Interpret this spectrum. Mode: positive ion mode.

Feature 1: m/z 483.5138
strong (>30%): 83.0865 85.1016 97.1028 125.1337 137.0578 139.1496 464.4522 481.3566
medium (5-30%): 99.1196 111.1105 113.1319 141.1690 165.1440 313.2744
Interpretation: Ion formula probably C32H67O2+. Some main peaks are unassigned, so the spectrum may be mixed. tR 7.8 min.

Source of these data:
Source: Homo sapiens
MS platform: maXis
Material: feces (swab extract)
Extract: 90% ethanol
Study: AMG 500 09202016
Tags: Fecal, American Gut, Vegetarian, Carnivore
